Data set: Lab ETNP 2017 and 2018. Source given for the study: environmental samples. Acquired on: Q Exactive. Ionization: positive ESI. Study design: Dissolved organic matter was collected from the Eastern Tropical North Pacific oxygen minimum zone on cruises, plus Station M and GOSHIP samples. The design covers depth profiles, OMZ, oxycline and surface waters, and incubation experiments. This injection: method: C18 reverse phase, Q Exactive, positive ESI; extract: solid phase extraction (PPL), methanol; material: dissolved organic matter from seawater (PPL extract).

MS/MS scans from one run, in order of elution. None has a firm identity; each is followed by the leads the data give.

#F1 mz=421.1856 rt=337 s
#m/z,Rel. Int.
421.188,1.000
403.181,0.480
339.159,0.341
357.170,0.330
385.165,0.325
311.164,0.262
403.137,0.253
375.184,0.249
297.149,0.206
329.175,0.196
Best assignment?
Neutral losses: 2 H2O to 385.165, CH2O2 + H2O to 357.170. Fragment formulas: 385.165 C22H25O6+, 357.170 C21H25O5+, 339.159 C21H23O4+, 311.164 C20H23O3+. Ion C22H29O8+, likely [M+H]+ of C22H28O8; structure open.

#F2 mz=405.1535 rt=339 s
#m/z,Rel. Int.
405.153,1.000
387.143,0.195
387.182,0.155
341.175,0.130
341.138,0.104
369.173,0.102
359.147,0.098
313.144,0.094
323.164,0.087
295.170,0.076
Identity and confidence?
Likely calcium adduct ion: CaC15H29N2O8+.

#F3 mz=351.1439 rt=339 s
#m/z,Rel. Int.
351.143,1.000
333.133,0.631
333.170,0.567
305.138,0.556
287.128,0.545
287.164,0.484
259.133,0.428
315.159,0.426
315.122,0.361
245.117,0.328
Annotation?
Neutral losses: H2O to 333.133, 2 H2O to 315.122, CH2O2 to 305.138, CH2O2 + H2O to 287.128. Peaks explained: 333.133 C18H21O6+, 315.122 C18H19O5+, 305.138 C17H21O5+, 287.128 C17H19O4+, 259.133 C16H19O3+, 245.117 C15H17O3+. Ion C18H23O7+, likely [M+H]+ of C18H22O7; structure open.

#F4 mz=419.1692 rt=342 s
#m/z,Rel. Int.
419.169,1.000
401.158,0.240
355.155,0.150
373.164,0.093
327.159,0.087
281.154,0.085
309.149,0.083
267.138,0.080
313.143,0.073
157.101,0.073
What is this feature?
Neutral losses: H2O to 401.158, CH2O2 to 373.164. Assigned ions: 373.164 C21H25O6+, 355.155 C21H23O5+, 327.159 C20H23O4+, 281.154 C19H21O2+. Composition C22H27O8+; not identified further.

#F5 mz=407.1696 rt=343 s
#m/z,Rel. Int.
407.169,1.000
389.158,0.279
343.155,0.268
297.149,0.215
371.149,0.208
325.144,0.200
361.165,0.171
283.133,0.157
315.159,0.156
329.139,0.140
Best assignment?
Neutral losses: H2O to 389.158, 2 H2O to 371.149, CH2O2 to 361.165, CH2O2 + H2O to 343.155. Fragment formulas: 371.149 C21H23O6+, 361.165 C20H25O6+, 343.155 C20H23O5+, 325.144 C20H21O4+, 297.149 C19H21O3+, 283.133 C18H19O3+. Ion C21H27O8+, likely [M+H]+ of C21H26O8; structure open.

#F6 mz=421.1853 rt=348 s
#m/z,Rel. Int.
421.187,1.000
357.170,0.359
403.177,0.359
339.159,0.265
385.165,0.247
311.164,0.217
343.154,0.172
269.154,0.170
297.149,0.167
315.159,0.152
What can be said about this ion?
Neutral losses: 2 H2O to 385.165, CH2O2 + H2O to 357.170. Main product ions: 385.165 C22H25O6+, 357.170 C21H25O5+, 343.154 C20H23O5+, 339.159 C21H23O4+, 311.164 C20H23O3+, 269.154 C18H21O2+. Ion C22H29O8+, likely [M+H]+ of C22H28O8; structure open.

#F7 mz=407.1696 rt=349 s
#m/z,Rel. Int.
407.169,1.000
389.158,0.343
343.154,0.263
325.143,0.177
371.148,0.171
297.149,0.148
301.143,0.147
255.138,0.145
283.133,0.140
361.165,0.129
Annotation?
Neutral losses: 2 H2O to 371.148, CH2O2 to 361.165, CH2O2 + H2O to 343.154. Fragment formulas: 343.154 C20H23O5+, 325.143 C20H21O4+, 301.143 C18H21O4+, 297.149 C19H21O3+, 283.133 C18H19O3+, 255.138 C17H19O2+. Ion C21H27O8+, likely [M+H]+ of C21H26O8; structure open.

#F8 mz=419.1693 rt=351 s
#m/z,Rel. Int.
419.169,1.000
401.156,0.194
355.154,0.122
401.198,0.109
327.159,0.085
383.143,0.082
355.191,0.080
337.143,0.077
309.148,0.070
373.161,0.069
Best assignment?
Neutral losses: CH2O2 + H2O to 355.154. Composition C22H27O8+; not identified further. A better scan would help confirm this.

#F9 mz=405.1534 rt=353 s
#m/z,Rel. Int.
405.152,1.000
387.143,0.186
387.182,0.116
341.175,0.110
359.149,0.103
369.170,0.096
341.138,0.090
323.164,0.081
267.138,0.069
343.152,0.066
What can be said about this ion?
Likely metal adduct ion.

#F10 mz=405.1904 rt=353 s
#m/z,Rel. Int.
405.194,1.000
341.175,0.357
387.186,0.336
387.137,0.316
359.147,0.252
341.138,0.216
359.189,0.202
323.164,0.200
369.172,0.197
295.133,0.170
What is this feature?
Neutral losses: CH2O2 + H2O to 341.175. Fragments: 341.175 C21H25O4+, 341.138 C20H21O5+, 323.164 C21H23O3+. Ion C22H29O7+, likely [M+H]+ of C22H28O7; structure open.

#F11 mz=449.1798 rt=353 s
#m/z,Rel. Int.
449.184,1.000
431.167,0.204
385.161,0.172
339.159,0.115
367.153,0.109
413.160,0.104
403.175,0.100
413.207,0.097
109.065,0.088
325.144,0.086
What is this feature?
Neutral losses: 2 H2O to 413.160, CH2O2 to 403.175. Ion C23H29O9+, likely [M+H]+ of C23H28O9; structure open. A better scan would help confirm this.

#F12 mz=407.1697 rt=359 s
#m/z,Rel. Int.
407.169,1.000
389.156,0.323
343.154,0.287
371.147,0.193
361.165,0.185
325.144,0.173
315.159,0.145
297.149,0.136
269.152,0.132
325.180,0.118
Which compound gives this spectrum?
Neutral losses: CH2O2 to 361.165, CH2O2 + H2O to 343.154. Peaks explained: 361.165 C20H25O6+, 343.154 C20H23O5+. Ion C21H27O8+, likely [M+H]+ of C21H26O8; structure open.

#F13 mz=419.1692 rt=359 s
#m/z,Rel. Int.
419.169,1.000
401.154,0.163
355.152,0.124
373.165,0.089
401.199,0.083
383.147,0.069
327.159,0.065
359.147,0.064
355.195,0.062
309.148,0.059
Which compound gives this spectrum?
Neutral losses: 2 H2O to 383.147, CH2O2 to 373.165. Assigned ions: 373.165 C21H25O6+, 327.159 C20H23O4+. Composition C22H27O8+; not identified further.

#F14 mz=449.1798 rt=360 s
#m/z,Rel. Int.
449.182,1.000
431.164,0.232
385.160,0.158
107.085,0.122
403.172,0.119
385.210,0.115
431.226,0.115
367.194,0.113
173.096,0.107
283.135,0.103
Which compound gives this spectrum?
Composition C23H29O9+; not identified further. A better scan would help confirm this.

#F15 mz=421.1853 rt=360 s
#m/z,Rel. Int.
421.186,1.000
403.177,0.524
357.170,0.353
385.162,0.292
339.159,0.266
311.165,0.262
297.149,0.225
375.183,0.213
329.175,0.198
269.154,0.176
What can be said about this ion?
Neutral losses: CH2O2 + H2O to 357.170. Main product ions: 357.170 C21H25O5+, 339.159 C21H23O4+. Ion C22H29O8+, likely [M+H]+ of C22H28O8; structure open.

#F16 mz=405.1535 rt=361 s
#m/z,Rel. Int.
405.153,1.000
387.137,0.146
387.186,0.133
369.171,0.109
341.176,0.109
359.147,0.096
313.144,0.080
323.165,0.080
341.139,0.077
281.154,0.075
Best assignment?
Neutral losses: CH2O2 + H2O to 341.139. Composition C21H25O8+; not identified further. Possibly formed in the source.

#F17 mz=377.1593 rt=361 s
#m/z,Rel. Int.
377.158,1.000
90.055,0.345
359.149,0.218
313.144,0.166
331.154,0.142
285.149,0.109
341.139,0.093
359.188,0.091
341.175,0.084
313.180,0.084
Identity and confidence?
Neutral losses: H2O to 359.149, 2 H2O to 341.139, CH2O2 to 331.154, CH2O2 + H2O to 313.144. Main product ions: 359.149 C20H23O6+, 341.139 C20H21O5+, 331.154 C19H23O5+, 313.144 C19H21O4+, 285.149 C18H21O3+. Composition C20H25O7+; not identified further.

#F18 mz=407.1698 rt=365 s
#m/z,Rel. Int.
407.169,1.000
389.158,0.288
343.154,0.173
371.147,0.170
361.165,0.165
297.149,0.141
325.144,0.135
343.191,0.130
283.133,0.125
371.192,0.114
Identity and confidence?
Neutral losses: CH2O2 to 361.165, CH2O2 + H2O to 343.154. Fragments: 361.165 C20H25O6+, 343.154 C20H23O5+. Ion C21H27O8+, likely [M+H]+ of C21H26O8; structure open.

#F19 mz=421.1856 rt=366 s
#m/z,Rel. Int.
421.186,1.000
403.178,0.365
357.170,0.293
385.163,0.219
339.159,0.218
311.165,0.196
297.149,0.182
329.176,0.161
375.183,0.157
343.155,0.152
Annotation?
Neutral losses: CH2O2 + H2O to 357.170. Fragment formulas: 357.170 C21H25O5+, 339.159 C21H23O4+. Ion C22H29O8+, likely [M+H]+ of C22H28O8; structure open.
Chance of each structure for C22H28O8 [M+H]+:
CC1CC12C(=O)C1=C(C(=O)C2O)C2(C)CCCC(C)(CC(=O)O)C2C(O)C1OC=O: 0.10
other: 0.90

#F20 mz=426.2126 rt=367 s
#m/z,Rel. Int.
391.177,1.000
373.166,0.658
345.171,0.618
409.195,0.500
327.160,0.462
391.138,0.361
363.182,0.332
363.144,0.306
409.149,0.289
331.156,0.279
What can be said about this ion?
Ion C21H32NO8+, likely [M+NH4]+ of C21H28O8; structure open.

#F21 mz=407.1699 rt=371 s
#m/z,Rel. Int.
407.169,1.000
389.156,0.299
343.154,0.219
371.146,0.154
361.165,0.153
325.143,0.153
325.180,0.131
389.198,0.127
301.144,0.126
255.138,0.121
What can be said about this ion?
Neutral losses: CH2O2 to 361.165, CH2O2 + H2O to 343.154. Main product ions: 361.165 C20H25O6+, 343.154 C20H23O5+. Ion C21H27O8+, likely [M+H]+ of C21H26O8; structure open.

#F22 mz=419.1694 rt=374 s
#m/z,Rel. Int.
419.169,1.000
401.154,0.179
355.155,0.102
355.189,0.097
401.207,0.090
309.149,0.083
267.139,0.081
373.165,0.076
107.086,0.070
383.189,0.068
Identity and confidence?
Neutral losses: CH2O2 to 373.165. Best ion formula, uncertain: C22H27O8+. A better scan would help confirm this.

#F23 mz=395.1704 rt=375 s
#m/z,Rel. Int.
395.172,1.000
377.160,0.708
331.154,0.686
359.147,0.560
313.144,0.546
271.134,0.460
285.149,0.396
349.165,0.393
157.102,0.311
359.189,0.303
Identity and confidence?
Neutral losses: H2O to 377.160, CH2O2 to 349.165, CH2O2 + H2O to 331.154. Peaks explained: 377.160 C20H25O7+, 331.154 C19H23O5+. Ion C20H27O8+, likely [M+H]+ of C20H26O8; structure open.

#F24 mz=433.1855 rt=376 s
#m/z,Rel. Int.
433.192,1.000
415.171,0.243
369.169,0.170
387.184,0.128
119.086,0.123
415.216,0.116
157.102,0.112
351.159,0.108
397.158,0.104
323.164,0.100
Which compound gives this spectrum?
Neutral losses: CH2O2 + H2O to 369.169. Low-mass fragments fit 157.102 C12H13+, 119.086 C9H11+. No formula scored well. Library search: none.

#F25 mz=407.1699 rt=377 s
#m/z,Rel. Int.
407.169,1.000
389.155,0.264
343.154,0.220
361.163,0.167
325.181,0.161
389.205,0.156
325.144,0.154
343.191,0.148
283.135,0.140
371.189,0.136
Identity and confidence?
Neutral losses: CH2O2 + H2O to 343.154. Main product ions: 343.154 C20H23O5+, 325.144 C20H21O4+. Ion C21H27O8+, likely [M+H]+ of C21H26O8; structure open.

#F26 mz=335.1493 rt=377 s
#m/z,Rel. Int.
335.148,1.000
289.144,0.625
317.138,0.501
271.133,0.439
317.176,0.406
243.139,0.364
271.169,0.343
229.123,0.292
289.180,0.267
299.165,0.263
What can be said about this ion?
Neutral losses: H2O to 317.138, CH2O2 to 289.144, CH2O2 + H2O to 271.133. Fragment formulas: 317.138 C18H21O5+, 289.144 C17H21O4+. Ion C18H23O6+, likely [M+H]+ of C18H22O6; structure open.

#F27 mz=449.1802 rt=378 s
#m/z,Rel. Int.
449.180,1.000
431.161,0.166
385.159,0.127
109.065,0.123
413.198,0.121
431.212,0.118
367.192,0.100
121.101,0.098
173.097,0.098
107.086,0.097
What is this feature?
Best ion formula, uncertain: C23H29O9+. A better scan would help confirm this.

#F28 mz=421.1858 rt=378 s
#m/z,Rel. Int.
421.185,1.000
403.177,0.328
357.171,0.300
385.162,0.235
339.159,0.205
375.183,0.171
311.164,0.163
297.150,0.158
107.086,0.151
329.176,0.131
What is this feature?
Neutral losses: CH2O2 + H2O to 357.171. Peaks explained: 357.171 C21H25O5+, 339.159 C21H23O4+, 311.164 C20H23O3+. Ion C22H29O8+, likely [M+H]+ of C22H28O8; structure open.

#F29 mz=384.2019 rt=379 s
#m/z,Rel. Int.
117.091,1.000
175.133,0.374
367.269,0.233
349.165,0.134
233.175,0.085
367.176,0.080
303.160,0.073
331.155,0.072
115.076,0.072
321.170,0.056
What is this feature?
Neutral losses: H2O + NH3 to 349.165. Peaks explained: 175.133 C9H19O3+, 117.091 C6H13O2+. Ion C19H30NO7+, likely [M+NH4]+ of C19H26O7; structure open.

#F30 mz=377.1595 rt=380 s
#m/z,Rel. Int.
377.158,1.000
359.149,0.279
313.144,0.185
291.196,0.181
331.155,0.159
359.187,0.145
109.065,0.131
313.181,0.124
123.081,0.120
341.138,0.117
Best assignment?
Neutral losses: H2O to 359.149, 2 H2O to 341.138, CH2O2 to 331.155, CH2O2 + H2O to 313.144. Fragments: 359.149 C20H23O6+, 313.144 C19H21O4+. Ion C20H25O7+, likely [M+H]+ of C20H24O7; structure open.
Chance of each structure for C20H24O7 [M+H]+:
Ailanthone, C=C1C(O)C2(O)OCC34C(CC5C(C)=CC(=O)C(O)C5(C)C23)OC(=O)CC14: 0.14
Shinjudilactone, CC1=CC(=O)C(O)C2(C)C1CC1OC(=O)CC3C(C)C4(O)C(=O)OCC13C42: 0.06
other: 0.80
